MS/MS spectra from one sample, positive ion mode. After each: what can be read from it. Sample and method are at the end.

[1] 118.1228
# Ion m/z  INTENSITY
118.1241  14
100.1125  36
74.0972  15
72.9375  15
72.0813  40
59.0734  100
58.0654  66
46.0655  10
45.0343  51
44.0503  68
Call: Likely N,N-Diethylethanolamine, CCN(CC)CCO (C6H15NO, [M+H]+). Likely class: Organonitrogen compounds. Confidence 0.80. Elutes at 10.3 min.
Possible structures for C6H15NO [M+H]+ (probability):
  0.80 N,N-Diethylethanolamine, CCN(CC)CCO
  0.20 something else
Assigned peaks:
  44.0503: C2H6N+ (C4H10O lost)
  45.0343: C2H5O+ (C4H11N lost)
  46.0655: C2H8N+ (C4H8O lost)
  58.0654: C3H8N+ (C3H8O lost)
  72.0813: C4H10N+ (C2H6O lost)
  74.0972: C4H12N+ (C2H4O lost)
  100.1125: C6H14N+ (H2O lost)

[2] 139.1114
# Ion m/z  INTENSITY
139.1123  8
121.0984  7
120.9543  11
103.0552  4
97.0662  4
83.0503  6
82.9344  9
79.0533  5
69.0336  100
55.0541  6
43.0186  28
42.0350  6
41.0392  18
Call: Likely Isophorone, CC1=CC(=O)CC(C)(C)C1 (C9H14O, [M+H]+). Likely class: Organooxygen compounds. Confidence 0.71. Elutes at 11.0 min.
Possible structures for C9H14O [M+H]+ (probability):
  0.71 Isophorone, CC1=CC(=O)CC(C)(C)C1
  0.10 3,4,5-trimethylcyclohex-2-en-1-one, CC1=CC(=O)CC(C)C1C
  0.04 4-ethyl-3,4-dimethylcyclopent-2-en-1-one, CCC1(C)CC(=O)C=C1C
  0.03 3,5,6-trimethylcyclohex-2-en-1-one, CC1=CC(=O)C(C)C(C)C1
  0.12 something else
Assigned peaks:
  41.0392: C3H5+ (C6H10O lost)
  43.0186: C2H3O+ (C7H12 lost)
  55.0541: C4H7+ (C5H8O lost)
  69.0336: C4H5O+ (C5H10 lost)
  79.0533: C6H7+ (C3H8O lost)
  83.0503: C5H7O+ (C4H8 lost)
  139.1123: precursor

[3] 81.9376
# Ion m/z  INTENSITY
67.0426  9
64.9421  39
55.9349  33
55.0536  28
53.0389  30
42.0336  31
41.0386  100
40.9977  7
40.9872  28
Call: Not annotated. Elutes at 10.5 min.

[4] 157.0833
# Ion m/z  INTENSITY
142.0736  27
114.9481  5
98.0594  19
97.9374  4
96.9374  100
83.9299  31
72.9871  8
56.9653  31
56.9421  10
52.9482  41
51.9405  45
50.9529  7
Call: Likely inorganic or metal-containing ion. Confidence 0.80. Elutes at 10.8 min.

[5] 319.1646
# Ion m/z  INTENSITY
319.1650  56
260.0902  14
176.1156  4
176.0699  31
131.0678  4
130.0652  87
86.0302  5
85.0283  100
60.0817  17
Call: Tentatively C[N+](C)(C)CC(CC(=O)[O-])OC(=O)Cc1c[nH]c2ccccc12 (C17H22N2O4, [M+H]+). Likely class: Indoles and derivatives. Confidence 0.61. Elutes at 10.8 min.
Possible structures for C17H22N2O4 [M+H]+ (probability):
  0.61 C[N+](C)(C)CC(CC(=O)[O-])OC(=O)Cc1c[nH]c2ccccc12
  0.39 something else
Assigned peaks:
  60.0817: C3H10N+
  85.0283: C4H5O2+
  130.0652: C9H8N+
  176.0699: C10H10NO2+
  260.0902: C14H14NO4+ (C3H9N lost)
  319.1650: precursor

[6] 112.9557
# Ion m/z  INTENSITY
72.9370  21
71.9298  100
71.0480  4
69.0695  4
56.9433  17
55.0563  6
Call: Likely inorganic or metal-containing ion. Confidence 0.80. Elutes at 10.7 min.

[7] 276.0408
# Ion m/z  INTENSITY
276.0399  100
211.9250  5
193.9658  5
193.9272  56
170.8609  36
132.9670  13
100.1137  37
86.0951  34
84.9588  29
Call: Composition C10H11N3NaO3S+; not identified further. This ion alone may not settle the call. Some main peaks are unassigned, so the spectrum may be mixed. Elutes at 11.1 min.

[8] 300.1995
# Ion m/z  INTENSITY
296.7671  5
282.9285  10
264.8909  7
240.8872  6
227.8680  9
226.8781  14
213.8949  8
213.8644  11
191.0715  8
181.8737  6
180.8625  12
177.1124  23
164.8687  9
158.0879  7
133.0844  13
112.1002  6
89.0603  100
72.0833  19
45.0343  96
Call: Likely Hexaethylene glycol, OCCOCCOCCOCCOCCOCCO (C12H26O7, [M+NH4]+). Confidence 0.85. Elutes at 10.6 min.
Possible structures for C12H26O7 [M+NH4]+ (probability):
  0.85 Hexaethylene glycol, OCCOCCOCCOCCOCCOCCO
  0.15 something else
Assigned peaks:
  45.0343: C2H5O+
  89.0603: C4H9O2+ (piece *CCOCCO)

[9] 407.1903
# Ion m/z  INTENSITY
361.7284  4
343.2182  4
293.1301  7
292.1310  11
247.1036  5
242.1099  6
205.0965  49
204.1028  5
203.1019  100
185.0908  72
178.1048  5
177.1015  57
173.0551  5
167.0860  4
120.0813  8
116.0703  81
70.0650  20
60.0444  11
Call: By mass alone: 120.0813 C8H10N+, 116.0703 C5H10NO2+, 70.0650 C4H8N+, 60.0444 C2H6NO+. Elutes at 10.9 min.

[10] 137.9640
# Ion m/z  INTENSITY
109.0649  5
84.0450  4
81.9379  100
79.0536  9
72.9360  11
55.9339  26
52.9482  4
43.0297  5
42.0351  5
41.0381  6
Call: Likely inorganic or metal-containing ion. Confidence 0.80. Elutes at 11.1 min.

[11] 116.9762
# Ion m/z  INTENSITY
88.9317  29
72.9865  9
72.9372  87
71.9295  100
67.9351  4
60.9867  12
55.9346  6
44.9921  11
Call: Likely inorganic or metal-containing ion. Confidence 0.80. Elutes at 10.7 min.

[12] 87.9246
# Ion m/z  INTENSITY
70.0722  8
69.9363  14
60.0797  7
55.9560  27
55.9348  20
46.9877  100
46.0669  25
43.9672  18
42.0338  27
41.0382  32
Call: Likely inorganic or metal-containing ion. Confidence 0.80. Elutes at 11.2 min.

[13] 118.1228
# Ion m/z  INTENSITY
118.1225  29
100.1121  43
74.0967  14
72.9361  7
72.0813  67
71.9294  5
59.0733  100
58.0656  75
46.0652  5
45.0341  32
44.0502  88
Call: Likely N,N-Diethylethanolamine, CCN(CC)CCO (C6H15NO, [M+H]+). Likely class: Organonitrogen compounds. Confidence 0.80. Elutes at 10.8 min.
Possible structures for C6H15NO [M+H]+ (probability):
  0.80 N,N-Diethylethanolamine, CCN(CC)CCO
  0.20 something else
Assigned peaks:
  44.0502: C2H6N+ (C4H10O lost)
  45.0341: C2H5O+ (C4H11N lost)
  46.0652: C2H8N+ (C4H8O lost)
  58.0656: C3H8N+ (C3H8O lost)
  72.0813: C4H10N+ (C2H6O lost)
  74.0967: C4H12N+ (C2H4O lost)
  100.1121: C6H14N+ (H2O lost)
  118.1225: precursor

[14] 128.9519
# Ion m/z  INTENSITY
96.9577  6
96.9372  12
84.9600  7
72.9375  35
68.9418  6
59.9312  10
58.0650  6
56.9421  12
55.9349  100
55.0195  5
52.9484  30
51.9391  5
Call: Likely inorganic or metal-containing ion. Confidence 0.80. Elutes at 11.0 min.

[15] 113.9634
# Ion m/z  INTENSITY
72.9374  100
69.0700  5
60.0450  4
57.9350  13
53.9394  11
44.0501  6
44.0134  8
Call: Likely inorganic or metal-containing ion. Confidence 0.80. Elutes at 10.8 min.

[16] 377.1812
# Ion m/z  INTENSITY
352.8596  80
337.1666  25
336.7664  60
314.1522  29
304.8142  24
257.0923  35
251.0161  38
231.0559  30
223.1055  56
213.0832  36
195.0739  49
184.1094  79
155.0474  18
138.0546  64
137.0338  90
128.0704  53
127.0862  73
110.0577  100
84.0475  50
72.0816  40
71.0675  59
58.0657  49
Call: Ion C18H25N4O5+, likely [M+H]+ of C18H24N4O5; structure open. This scan alone may not settle the call. Confidence 0.79. Elutes at 10.4 min.
Assigned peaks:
  58.0657: C3H8N+
  72.0816: C4H10N+
  127.0862: C6H11N2O+
  128.0704: C6H10NO2+
  137.0338: C6H5N2O2+
  138.0546: C7H8NO2+
  257.0923: C14H13N2O3+

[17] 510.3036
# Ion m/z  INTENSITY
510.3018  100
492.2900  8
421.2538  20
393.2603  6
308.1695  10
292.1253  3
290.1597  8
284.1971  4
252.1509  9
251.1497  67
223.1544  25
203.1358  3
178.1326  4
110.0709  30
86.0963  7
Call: [M+H]+ of C23H39N7O6; a weak lead is CC(C)CC(NC(=O)CNC(=O)C(CC(C)C)NC(=O)C(N)Cc1cnc[nH]1)C(=O)NC(C)C(=O)O or something close to it. Likely class: Polypeptides. Confidence 0.52. Elutes at 11.2 min.
Possible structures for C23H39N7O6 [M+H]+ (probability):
  0.32 CC(C)CC(NC(=O)CNC(=O)C(CC(C)C)NC(=O)C(N)Cc1cnc[nH]1)C(=O)NC(C)C(=O)O
  0.03 CCC(C)C(NC(=O)C(N)Cc1cnc[nH]1)C(=O)NCC(=O)NC(CC(C)C)C(=O)NC(C)C(=O)O (in silico)
  0.65 something else
Assigned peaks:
  86.0963: C5H12N+
  110.0709: C5H8N3+
  178.1326: C10H16N3+
  284.1971: C14H26N3O3+
  292.1253: C9H18N5O6+
  393.2603: C19H33N6O3+
  421.2538: C20H33N6O4+ (C3H7NO2 lost)
  492.2900: C23H38N7O5+ (H2O lost)
  510.3018: precursor

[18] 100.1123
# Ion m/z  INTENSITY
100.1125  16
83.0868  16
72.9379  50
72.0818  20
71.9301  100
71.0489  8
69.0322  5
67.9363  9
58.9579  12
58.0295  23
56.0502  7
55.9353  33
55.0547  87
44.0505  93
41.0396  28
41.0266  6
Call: Ion C6H14N+, likely [M+H]+ of C6H13N; structure open. Elutes at 10.3 min.

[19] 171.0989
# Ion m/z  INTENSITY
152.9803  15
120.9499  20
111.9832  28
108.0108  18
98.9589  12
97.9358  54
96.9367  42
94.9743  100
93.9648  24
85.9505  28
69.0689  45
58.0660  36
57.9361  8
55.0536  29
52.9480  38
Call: By mass alone: 69.0689 C5H9+. Elutes at 11.2 min.

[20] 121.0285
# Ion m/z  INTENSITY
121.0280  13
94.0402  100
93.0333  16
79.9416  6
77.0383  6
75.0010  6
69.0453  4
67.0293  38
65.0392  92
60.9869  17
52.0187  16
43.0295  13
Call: Precursor loses CO to 93.0333. By mass alone: 77.0383 C6H5+, 67.0293 C3H3N2+, 65.0392 C5H5+, 52.0187 C3H2N+. Elutes at 10.3 min.

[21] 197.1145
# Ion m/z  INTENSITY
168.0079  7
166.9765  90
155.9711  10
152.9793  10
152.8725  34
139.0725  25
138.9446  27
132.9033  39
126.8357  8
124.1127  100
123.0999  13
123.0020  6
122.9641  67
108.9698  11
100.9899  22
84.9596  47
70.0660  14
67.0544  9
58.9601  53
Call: By mass alone: 124.1127 C8H14N+. Elutes at 10.9 min.

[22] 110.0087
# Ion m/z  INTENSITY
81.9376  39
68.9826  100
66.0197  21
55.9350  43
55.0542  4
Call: Likely inorganic or metal-containing ion. Confidence 0.80. Elutes at 10.6 min.

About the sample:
Source: Homo sapiens
MS platform: 6545 Q-TOF LC/MS
Dataset: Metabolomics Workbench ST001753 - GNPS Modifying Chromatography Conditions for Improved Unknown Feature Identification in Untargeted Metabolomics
Keywords: GNPS
